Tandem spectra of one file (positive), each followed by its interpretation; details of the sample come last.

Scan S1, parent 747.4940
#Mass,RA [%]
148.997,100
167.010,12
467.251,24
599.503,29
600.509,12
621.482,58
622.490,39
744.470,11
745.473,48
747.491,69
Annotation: Tentatively CCCCCC=CCC=CCCCCCCCC(=O)OCC(COP(=O)(O)OCC)OC(=O)CCCCCCCC=CCC=CCCCCC or a related isomer (C41H73O8P, [M+Na]+). Likely class: Glycerophospholipids. Retention time: 12.2 min.
Chance of each structure for C41H73O8P [M+Na]+: 51% CCCCCC=CCC=CCCCCCCCC(=O)OCC(COP(=O)(O)OCC)OC(=O)CCCCCCCC=CCC=CCCCCC; 7% CCCC=CCC=CCCCCCCCC(=O)OCC(COP(=O)(O)OCC)OC(=O)CCCCCCCCCC=CCC=CCCCCC; 3% CCCCC=CCC=CCCCCCCCC(=O)OCC(COP(=O)(O)OCC)OC(=O)CCCCCCCC=CCC=CCCCCCC; 39% not listed
Peak formulas, by exact mass: 148.997: C2H7NaO4P+; 747.491: precursor

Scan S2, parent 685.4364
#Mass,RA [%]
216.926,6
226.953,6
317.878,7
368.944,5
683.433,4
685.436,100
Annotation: Composition C42H63NaO4P+; not identified further. This ion alone may not settle the call. Retention time: 11.7 min.

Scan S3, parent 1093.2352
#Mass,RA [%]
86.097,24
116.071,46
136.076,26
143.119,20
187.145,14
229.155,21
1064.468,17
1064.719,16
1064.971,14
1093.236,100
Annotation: Fragments with one fitting formula: 143.119 C7H15N2O+, 116.071 C5H10NO2+, 86.097 C5H12N+. Retention time: 5.2 min.

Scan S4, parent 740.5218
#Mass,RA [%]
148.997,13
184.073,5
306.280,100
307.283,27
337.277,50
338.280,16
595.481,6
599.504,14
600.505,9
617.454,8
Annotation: Ion C41H75NO8P+, likely [M+H]+ of C41H74NO8P; structure open. Likely class: Glycerophospholipids. Retention time: 9.3 min.
Chance of each structure for C41H74NO8P [M+H]+: 30% LNAPE 18:2/N-18:2, CCCCCC=CCC=CCCCCCCCC(=O)NCCOP(=O)(O)OCC(O)COC(=O)CCCCCCCC=CCC=CCCCCC; 70% not listed
Peak formulas, by exact mass: 184.073: C5H15NO4P+; 306.280: C20H36NO+; 599.504: C39H67O4+; 617.454: C34H66O7P+

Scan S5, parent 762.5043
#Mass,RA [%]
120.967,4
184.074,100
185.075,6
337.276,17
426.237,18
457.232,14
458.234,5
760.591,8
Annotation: Tentative composition C41H74NNaO8P+. Likely class: Glycerophospholipids. A better scan would help confirm this. Retention time: 9.5 min.
Peak formulas, by exact mass: 337.276: C21H37O3+; 426.237: C20H38NNaO5P+; 457.232: C21H39NaO7P+

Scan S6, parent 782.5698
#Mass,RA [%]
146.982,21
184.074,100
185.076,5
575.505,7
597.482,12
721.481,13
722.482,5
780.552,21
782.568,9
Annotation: Tentative composition C44H81NO8P+. Likely class: Glycerophospholipids. Retention time: 10.2 min.
Peak formulas, by exact mass: 184.074: C5H15NO4P+; 575.505: C37H67O4+; 782.568: precursor

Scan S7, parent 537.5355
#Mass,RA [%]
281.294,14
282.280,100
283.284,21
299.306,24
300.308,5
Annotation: Tentatively N-[2-(hexadecanoylamino)ethyl]hexadecanamide, CCCCCCCCCCCCCCCC(=O)NCCNC(=O)CCCCCCCCCCCCCCC or a related isomer (C34H68N2O2, [M+H]+). Retention time: 11.9 min.
Chance of each structure for C34H68N2O2 [M+H]+: 68% N-[2-(hexadecanoylamino)ethyl]hexadecanamide, CCCCCCCCCCCCCCCC(=O)NCCNC(=O)CCCCCCCCCCCCCCC; 32% not listed
Peak formulas, by exact mass: 281.294: C18H37N2+; 282.280: C18H36NO+; 299.306: C18H39N2O+

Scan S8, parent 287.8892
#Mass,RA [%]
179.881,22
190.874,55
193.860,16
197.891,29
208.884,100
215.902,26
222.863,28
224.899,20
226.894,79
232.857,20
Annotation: Reads as inorganic or metal-containing ion. Retention time: 13.3 min.

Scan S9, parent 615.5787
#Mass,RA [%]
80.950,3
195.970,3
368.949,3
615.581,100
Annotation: Reads as inorganic or metal-containing ion. A better scan would help confirm this. Retention time: 11.8 min.

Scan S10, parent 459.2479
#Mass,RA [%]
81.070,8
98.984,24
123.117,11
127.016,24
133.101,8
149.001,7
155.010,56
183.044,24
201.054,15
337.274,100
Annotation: Tentative composition C21H41NaO7P+. This ion alone may not settle the call. Retention time: 7.5 min.
Peak formulas, by exact mass: 81.070: C6H9+; 123.117: C9H15+; 133.101: C10H13+; 337.274: C19H38NaO3+

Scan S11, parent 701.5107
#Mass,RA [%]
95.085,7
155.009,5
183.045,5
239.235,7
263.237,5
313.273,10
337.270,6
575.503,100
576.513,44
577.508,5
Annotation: Ion C39H74O8P+, likely [M+H]+ of C39H73O8P; structure open. Retention time: 9.4 min.
Chance of each structure for C39H73O8P [M+H]+: 30% 1-palmitoyl-2-linoleoyl-glycero-3-phosphoethanol, CCCCCC=CCC=CCCCCCCCC(=O)OC(COC(=O)CCCCCCCCCCCCCCC)COP(=O)(O)OCC; 13% CCCCCC=CCC=CCCCCCCCC(=O)OCC(COP(=O)(O)OCC)OC(=O)CCCCCCCCCCCCCCC; 3% CCCCCC=CCC=CCCCCCCCC(=O)OC(COC(=O)C(C)CCCCCCCCCCCCC)COP(=O)(O)OCC; 54% not listed
Peak formulas, by exact mass: 95.085: C7H11+; 183.045: C12H7O2+; 263.237: C18H31O+; 313.273: C19H37O3+; 575.503: C37H67O4+; 576.513: C37H68O4+•

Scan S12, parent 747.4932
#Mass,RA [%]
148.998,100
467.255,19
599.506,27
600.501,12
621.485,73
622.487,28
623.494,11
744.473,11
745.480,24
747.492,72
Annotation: Tentatively CCCCCC=CCC=CCCCCCCCC(=O)OCC(COP(=O)(O)OCC)OC(=O)CCCCCCCC=CCC=CCCCCC or a related isomer (C41H73O8P, [M+Na]+). Retention time: 12.4 min.
Chance of each structure for C41H73O8P [M+Na]+: 52% CCCCCC=CCC=CCCCCCCCC(=O)OCC(COP(=O)(O)OCC)OC(=O)CCCCCCCC=CCC=CCCCCC; 7% CCCC=CCC=CCCCCCCCC(=O)OCC(COP(=O)(O)OCC)OC(=O)CCCCCCCCCC=CCC=CCCCCC; 3% CCCCC=CCC=CCCCCCCCC(=O)OCC(COP(=O)(O)OCC)OC(=O)CCCCCCCC=CCC=CCCCCCC; 38% not listed
Peak formulas, by exact mass: 148.998: C2H7NaO4P+; 747.492: precursor

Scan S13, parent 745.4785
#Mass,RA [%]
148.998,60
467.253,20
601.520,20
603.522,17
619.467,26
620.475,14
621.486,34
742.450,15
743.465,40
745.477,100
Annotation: Ion C41H71NaO8P+, likely [M+Na]+ of C41H71O8P; structure open. Likely class: Glycerophospholipids. A better scan would help confirm this. Retention time: 10.2 min.
Chance of each structure for C41H71O8P [M+Na]+: 30% CCC=CCC=CCC=CCCCCCCCC(=O)OC(COC(=O)CCCCCCCC=CCC=CCCCCC)COP(=O)(O)OCC; 70% not listed
Peak formulas, by exact mass: 148.998: C2H7NaO4P+; 467.253: C23H41NaO6P+; 621.486: C39H66NaO4+; 745.477: precursor

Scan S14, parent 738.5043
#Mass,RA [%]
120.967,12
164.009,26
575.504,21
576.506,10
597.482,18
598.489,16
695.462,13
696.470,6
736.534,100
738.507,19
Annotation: Tentative composition C39H74NNaO8P+. Retention time: 9.9 min.

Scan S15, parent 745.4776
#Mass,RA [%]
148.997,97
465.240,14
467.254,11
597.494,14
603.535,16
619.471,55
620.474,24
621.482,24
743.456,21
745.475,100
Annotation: Ion C41H71NaO8P+, likely [M+Na]+ of C41H71O8P; structure open. Likely class: Glycerophospholipids. A better scan would help confirm this. Retention time: 10.4 min.
Chance of each structure for C41H71O8P [M+Na]+: 30% CCC=CCC=CCC=CCCCCCCCC(=O)OC(COC(=O)CCCCCCCC=CCC=CCCCCC)COP(=O)(O)OCC; 70% not listed
Peak formulas, by exact mass: 148.997: C2H7NaO4P+; 467.254: C23H41NaO6P+; 597.494: C39H65O4+; 603.535: C39H71O4+; 745.475: precursor

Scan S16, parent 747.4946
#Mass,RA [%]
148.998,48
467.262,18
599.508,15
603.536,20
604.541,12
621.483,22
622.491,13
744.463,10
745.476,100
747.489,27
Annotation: Composition C41H73NaO8P+; not identified further. Retention time: 10.1 min.

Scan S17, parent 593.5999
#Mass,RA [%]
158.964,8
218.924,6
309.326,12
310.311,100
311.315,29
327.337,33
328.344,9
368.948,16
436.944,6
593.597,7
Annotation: Likely CCCCCCCCCCCCCCCCCC(=O)NCCNC(=O)CCCCCCCCCCCCCCCCC or a close isomer (C38H76N2O2, [M+H]+). Likely class: Fatty Acyls. Retention time: 11.9 min.
Chance of each structure for C38H76N2O2 [M+H]+: 74% CCCCCCCCCCCCCCCCCC(=O)NCCNC(=O)CCCCCCCCCCCCCCCCC; 26% not listed
Peak formulas, by exact mass: 309.326: C20H41N2+; 310.311: C20H40NO+; 327.337: C20H43N2O+; 593.597: precursor

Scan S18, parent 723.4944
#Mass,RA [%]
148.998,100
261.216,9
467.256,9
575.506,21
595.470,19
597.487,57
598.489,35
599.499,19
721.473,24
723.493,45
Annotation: Tentatively CCCCCC=CCC=CCCCCCCCC(=O)OCC(COP(=O)(O)OCC)OC(=O)CCCCCCCCCCCCCCC or a related isomer (C39H73O8P, [M+Na]+). Likely class: Glycerophospholipids. Retention time: 10.3 min.
Chance of each structure for C39H73O8P [M+Na]+: 30% 1-palmitoyl-2-linoleoyl-glycero-3-phosphoethanol, CCCCCC=CCC=CCCCCCCCC(=O)OC(COC(=O)CCCCCCCCCCCCCCC)COP(=O)(O)OCC; 20% CCCCCC=CCC=CCCCCCCCC(=O)OCC(COP(=O)(O)OCC)OC(=O)CCCCCCCCCCCCCCC; 4% CCCCCC=CCC=CCCCCCCCC(=O)OC(COC(=O)C(C)CCCCCCCCCCCCC)COP(=O)(O)OCC; 46% not listed
Peak formulas, by exact mass: 148.998: C2H7NaO4P+; 467.256: C23H41NaO6P+; 599.499: C37H68NaO4+; 723.493: precursor

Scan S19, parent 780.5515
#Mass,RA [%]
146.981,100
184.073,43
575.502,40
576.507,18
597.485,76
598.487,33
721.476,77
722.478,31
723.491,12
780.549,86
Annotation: Ion C42H80NNaO8P+, likely [M+Na]+ of C42H80NO8P; structure open. Likely class: Glycerophospholipids. Retention time: 10.0 min.
Peak formulas, by exact mass: 146.981: C2H5NaO4P+; 721.476: C39H71NaO8P+ (C3H9N lost); 723.491: C39H73NaO8P+ (C3H7N lost); 780.549: precursor

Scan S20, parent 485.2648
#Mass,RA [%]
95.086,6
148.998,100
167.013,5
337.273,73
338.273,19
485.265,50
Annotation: Tentatively CCCCCC=CCC=CCCCCCCCC(=O)OCC(O)COP(=O)(O)OCC or a related isomer (C23H43O7P, [M+Na]+). Likely class: Glycerophospholipids. Retention time: 7.3 min.
Chance of each structure for C23H43O7P [M+Na]+: 35% CCCCCC=CCC=CCCCCCCCC(=O)OCC(O)COP(=O)(O)OCC; 7% CCCCCC=CCC=CCCCCCCCC(=O)OCC(O)COP(=O)(OC)OC (in silico); 58% not listed
Peak formulas, by exact mass: 95.086: C7H11+; 148.998: C2H7NaO4P+; 485.265: precursor

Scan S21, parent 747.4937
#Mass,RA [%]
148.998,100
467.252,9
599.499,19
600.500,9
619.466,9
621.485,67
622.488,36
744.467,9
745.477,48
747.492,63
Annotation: Ion C41H73NaO8P+, likely [M+Na]+ of C41H73O8P; structure open. Likely class: Glycerophospholipids. Retention time: 12.1 min.
Chance of each structure for C41H73O8P [M+Na]+: 24% CCC=CCC=CCC=CCCCCCCCC(=O)OC(COC(=O)CCCCCCCC=CCCCCCCCC)COP(=O)(O)OCC; 7% CCCC=CCC=CCCCCCCCC(=O)OCC(COP(=O)(O)OCC)OC(=O)CCCCCCCCCC=CCC=CCCCCC; 69% not listed
Peak formulas, by exact mass: 148.998: C2H7NaO4P+; 467.252: C23H41NaO6P+; 747.492: precursor

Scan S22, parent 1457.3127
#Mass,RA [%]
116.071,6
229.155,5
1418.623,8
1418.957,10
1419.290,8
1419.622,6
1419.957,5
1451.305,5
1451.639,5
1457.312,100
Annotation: Fragments with one fitting formula: 116.071 C5H10NO2+. Retention time: 5.3 min.

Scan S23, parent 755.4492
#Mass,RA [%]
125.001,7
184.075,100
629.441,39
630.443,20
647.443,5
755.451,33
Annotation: Formula candidates: C45H64NaO8+ (100% of fragment height). Retention time: 9.7 min.

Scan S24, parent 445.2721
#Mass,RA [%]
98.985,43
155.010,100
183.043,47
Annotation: Formula candidates: C23H42O6P+ (93% of fragment height). Retention time: 7.4 min.

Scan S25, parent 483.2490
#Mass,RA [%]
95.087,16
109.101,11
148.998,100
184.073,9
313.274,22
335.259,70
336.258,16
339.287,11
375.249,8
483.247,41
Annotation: Ion C23H41NaO7P+, likely [M+Na]+ of C23H41O7P; structure open. Likely class: Glycerophospholipids. Retention time: 7.0 min.
Chance of each structure for C23H41O7P [M+Na]+: 49% CCC=CCC=CCC=CCCCCCCCC(=O)OCC(O)COP(=O)(O)OCC; 51% not listed
Peak formulas, by exact mass: 109.101: C8H13+; 148.998: C2H7NaO4P+; 313.274: C19H37O3+; 483.247: precursor

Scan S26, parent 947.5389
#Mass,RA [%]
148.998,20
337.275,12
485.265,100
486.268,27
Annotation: Tentative composition C46H86NaO14P2+. Retention time: 7.4 min.
Peak formulas, by exact mass: 148.998: C2H7NaO4P+

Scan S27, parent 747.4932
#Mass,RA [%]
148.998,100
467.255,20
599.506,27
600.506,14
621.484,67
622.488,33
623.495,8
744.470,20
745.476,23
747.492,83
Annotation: Tentatively CCCCCC=CCC=CCCCCCCCC(=O)OCC(COP(=O)(O)OCC)OC(=O)CCCCCCCC=CCC=CCCCCC or a related isomer (C41H73O8P, [M+Na]+). Likely class: Glycerophospholipids. Retention time: 12.9 min.
Chance of each structure for C41H73O8P [M+Na]+: 52% CCCCCC=CCC=CCCCCCCCC(=O)OCC(COP(=O)(O)OCC)OC(=O)CCCCCCCC=CCC=CCCCCC; 7% CCCC=CCC=CCCCCCCCC(=O)OCC(COP(=O)(O)OCC)OC(=O)CCCCCCCCCC=CCC=CCCCCC; 3% CCCCC=CCC=CCCCCCCCC(=O)OCC(COP(=O)(O)OCC)OC(=O)CCCCCCCC=CCC=CCCCCCC; 38% not listed
Peak formulas, by exact mass: 148.998: C2H7NaO4P+; 747.492: precursor

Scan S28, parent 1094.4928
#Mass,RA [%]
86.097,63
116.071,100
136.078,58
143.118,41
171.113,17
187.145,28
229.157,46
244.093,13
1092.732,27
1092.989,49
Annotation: Fragments with one fitting formula: 116.071 C5H10NO2+, 86.097 C5H12N+. Retention time: 5.2 min.

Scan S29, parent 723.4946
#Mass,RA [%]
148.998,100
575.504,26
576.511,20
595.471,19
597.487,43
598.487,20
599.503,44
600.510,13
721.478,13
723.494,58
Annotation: Tentatively CCCCCC=CCC=CCCCCCCCC(=O)OCC(COP(=O)(O)OCC)OC(=O)CCCCCCCCCCCCCCC or a related isomer (C39H73O8P, [M+Na]+). Retention time: 9.8 min.
Chance of each structure for C39H73O8P [M+Na]+: 30% 1-palmitoyl-2-linoleoyl-glycero-3-phosphoethanol, CCCCCC=CCC=CCCCCCCCC(=O)OC(COC(=O)CCCCCCCCCCCCCCC)COP(=O)(O)OCC; 20% CCCCCC=CCC=CCCCCCCCC(=O)OCC(COP(=O)(O)OCC)OC(=O)CCCCCCCCCCCCCCC; 4% CCCCCC=CCC=CCCCCCCCC(=O)OC(COC(=O)C(C)CCCCCCCCCCCCC)COP(=O)(O)OCC; 46% not listed
Peak formulas, by exact mass: 148.998: C2H7NaO4P+; 599.503: C37H68NaO4+; 723.494: precursor

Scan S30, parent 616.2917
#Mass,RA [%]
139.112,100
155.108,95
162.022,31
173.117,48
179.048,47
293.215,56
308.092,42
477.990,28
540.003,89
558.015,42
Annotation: Fragments with one fitting formula: 155.108 C9H15O2+. Retention time: 5.0 min.

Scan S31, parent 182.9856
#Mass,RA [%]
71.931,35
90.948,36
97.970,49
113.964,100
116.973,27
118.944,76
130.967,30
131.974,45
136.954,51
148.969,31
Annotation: Reads as inorganic or metal-containing ion. Retention time: 13.4 min.

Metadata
Source given for the study: food metagenome
Instrument: maXis
Method: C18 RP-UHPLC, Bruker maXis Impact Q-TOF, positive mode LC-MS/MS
Extract: ethanol
Material: food and beverage
Study: Global Foodomics dataset 3500
Keywords: food
MassIVE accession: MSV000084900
